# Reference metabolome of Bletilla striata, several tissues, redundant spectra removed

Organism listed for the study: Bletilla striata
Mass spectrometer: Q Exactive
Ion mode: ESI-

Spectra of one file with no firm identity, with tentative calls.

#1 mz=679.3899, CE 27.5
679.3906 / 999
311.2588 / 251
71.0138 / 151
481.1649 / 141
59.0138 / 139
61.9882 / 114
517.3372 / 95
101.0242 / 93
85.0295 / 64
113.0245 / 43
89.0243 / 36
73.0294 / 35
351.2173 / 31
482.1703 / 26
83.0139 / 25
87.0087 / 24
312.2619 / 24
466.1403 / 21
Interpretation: Mass differences fit C6H10O5 to 517.3372. Small ions: 113.0245 C5H5O3-, 101.0242 C4H5O3-, 89.0243 C3H5O3-, 87.0087 C3H3O3-, 85.0295 C4H5O2-, 83.0139 C4H3O2-, 73.0294 C3H5O2-, 71.0138 C3H3O2-, 59.0138 C2H3O2-. Commonly read as 113.0245 (hexuronic acid or hexose fragment), though other structures fit.

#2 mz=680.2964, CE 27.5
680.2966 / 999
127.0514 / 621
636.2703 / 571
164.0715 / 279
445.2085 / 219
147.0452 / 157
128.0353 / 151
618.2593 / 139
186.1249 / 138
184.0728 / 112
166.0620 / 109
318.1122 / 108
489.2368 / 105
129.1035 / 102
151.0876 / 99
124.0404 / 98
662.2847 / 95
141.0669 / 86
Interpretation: Small ions: 141.0669 C6H9N2O2-, 129.1035 C6H13N2O-, 128.0353 C5H6NO3-, 127.0514 C5H7N2O2-, 124.0404 C6H6NO2-. Tentative formulas, best first: C31H42F3N7O5P- (96% of fragment height); C32H42ClF3N7O4- (96% of fragment height).

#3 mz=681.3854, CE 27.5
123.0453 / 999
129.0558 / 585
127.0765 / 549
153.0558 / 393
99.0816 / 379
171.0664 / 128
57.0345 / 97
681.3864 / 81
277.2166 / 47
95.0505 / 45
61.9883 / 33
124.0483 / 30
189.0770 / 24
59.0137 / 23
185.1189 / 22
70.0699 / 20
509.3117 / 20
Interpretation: Small ions: 153.0558 C8H9O3-, 129.0558 C6H9O3-, 127.0765 C7H11O2-, 123.0453 C7H7O2-, 99.0816 C6H11O-, 57.0345 C3H5O-.

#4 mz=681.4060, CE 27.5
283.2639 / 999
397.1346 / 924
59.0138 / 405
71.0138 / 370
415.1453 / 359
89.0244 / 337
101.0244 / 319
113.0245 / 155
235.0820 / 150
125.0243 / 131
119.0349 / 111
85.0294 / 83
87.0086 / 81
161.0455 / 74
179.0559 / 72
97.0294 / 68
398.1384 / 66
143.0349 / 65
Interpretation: Ion formula C33H61O14-; adduct and structure open.

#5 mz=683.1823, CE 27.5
88.9880 / 999 = C2HO4-
60.9930 / 172 = CHO3-
61.9883 / 172
163.0401 / 38
Interpretation: Best ion formula, uncertain: C30H35O18-.

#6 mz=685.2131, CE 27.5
401.1085 / 999
123.0452 / 937 = C7H7O2-
115.0037 / 781 = C4H3O4-
71.0138 / 685 = C3H3O2-
301.1079 / 662
383.0978 / 512
59.0138 / 475 = C2H3O2-
197.0970 / 433 = C14H13O-
61.9883 / 380
417.2127 / 225
133.0142 / 197 = C4H5O5-
285.0978 / 196
72.9931 / 159 = C2HO3-
161.0458 / 84 = C6H9O5-
402.1114 / 77
101.0244 / 74 = C4H5O3-
182.0733 / 57
113.0244 / 52 = C5H5O3-
Interpretation: Best ion formula, uncertain: C34H37O15-.

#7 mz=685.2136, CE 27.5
123.0452 / 999 = C7H7O2-
401.1086 / 986
115.0037 / 852 = C4H3O4-
71.0138 / 776 = C3H3O2-
301.1079 / 709
59.0138 / 500 = C2H3O2-
383.0979 / 497
61.9883 / 458
197.0971 / 423 = C14H13O-
133.0144 / 219 = C4H5O5-
417.2119 / 200
285.0977 / 154
72.9931 / 150 = C2HO3-
101.0244 / 101 = C4H5O3-
161.0455 / 97 = C6H9O5-
402.1129 / 71
211.1122 / 67
96.9930 / 61 = C4HO3-
Interpretation: Best ion formula, uncertain: C34H37O15-.

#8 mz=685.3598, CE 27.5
179.0349 / 999 = C9H7O4-
135.0452 / 784 = C8H7O2-
685.3589 / 265 = C38H53O11- (precursor)
134.0373 / 97
285.0765 / 73
180.0389 / 35
107.0502 / 27
133.0295 / 26
447.1273 / 25
136.0485 / 22
255.2331 / 22
281.2475 / 21
Interpretation: Ion C38H53O11-, likely [M-H]- of C38H54O11; structure open.
Candidates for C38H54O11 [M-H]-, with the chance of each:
  CCCCCCCCCCCCCCCC(=O)OC1C(CO)OC(Oc2ccccc2COC(=O)C=Cc2ccc(O)c(O)c2)C(O)C1O (in silico) (13%)
  something else (87%)

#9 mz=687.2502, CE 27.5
171.0662 / 999 = C8H11O4-
127.0765 / 826 = C7H11O2-
61.9883 / 512
643.2602 / 320
59.0138 / 308 = C2H3O2-
377.2180 / 254
419.2289 / 174 = C20H35O9-
71.0139 / 102 = C3H3O2-
205.1231 / 92 = C13H17O2-
411.1660 / 83
215.1646 / 79
471.1862 / 74
101.0244 / 73 = C4H5O3-
309.1333 / 64
187.1128 / 58 = C13H15O-
153.0557 / 52 = C8H9O3-
247.1342 / 44 = C15H19O3-
601.2440 / 44
Interpretation: Best ion formula, uncertain: C31H43O17-.

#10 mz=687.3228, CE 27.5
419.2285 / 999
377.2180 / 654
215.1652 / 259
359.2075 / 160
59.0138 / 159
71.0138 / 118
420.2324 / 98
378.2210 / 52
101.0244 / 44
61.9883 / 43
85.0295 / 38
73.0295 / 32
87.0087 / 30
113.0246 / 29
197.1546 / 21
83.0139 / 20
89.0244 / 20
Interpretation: Best ion formula, uncertain: C33H51O15-.

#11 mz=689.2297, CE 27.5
59.0138 / 999 = C2H3O2-
71.0138 / 57 = C3H3O2-
101.0242 / 55 = C4H5O3-
269.1024 / 47
73.0294 / 36
311.1127 / 31
113.0243 / 28
115.0037 / 23
161.0452 / 23
153.0556 / 20
Interpretation: Ion C30H41O18-, likely [M+HCOO]- of C29H40O16; structure open.

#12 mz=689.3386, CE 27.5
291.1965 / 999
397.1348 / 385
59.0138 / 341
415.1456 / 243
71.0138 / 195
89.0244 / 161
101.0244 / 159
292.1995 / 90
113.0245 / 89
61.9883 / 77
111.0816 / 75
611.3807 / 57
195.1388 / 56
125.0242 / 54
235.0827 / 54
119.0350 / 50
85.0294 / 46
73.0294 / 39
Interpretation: Ion formula C33H53O15-; adduct and structure open.

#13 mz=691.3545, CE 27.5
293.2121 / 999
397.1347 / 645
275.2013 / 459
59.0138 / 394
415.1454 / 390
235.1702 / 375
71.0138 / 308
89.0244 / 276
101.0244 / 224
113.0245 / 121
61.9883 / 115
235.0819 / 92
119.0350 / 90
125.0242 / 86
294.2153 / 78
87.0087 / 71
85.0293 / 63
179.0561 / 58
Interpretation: Best ion formula, uncertain: C33H55O15-.

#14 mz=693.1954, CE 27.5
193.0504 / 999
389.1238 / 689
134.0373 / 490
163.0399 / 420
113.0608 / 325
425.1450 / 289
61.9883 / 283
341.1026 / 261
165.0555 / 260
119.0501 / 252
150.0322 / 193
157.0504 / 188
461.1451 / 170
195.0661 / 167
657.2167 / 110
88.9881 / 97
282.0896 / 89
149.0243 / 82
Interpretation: Small ions: 113.0608 C6H9O2-.

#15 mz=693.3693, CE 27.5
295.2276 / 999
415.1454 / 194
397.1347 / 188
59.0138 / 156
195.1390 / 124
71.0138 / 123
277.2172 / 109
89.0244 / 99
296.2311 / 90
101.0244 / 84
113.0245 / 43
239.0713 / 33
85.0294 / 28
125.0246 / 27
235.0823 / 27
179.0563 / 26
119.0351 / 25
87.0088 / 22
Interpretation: Ion C33H57O15-, likely [M-H]- of C33H58O15; structure open.
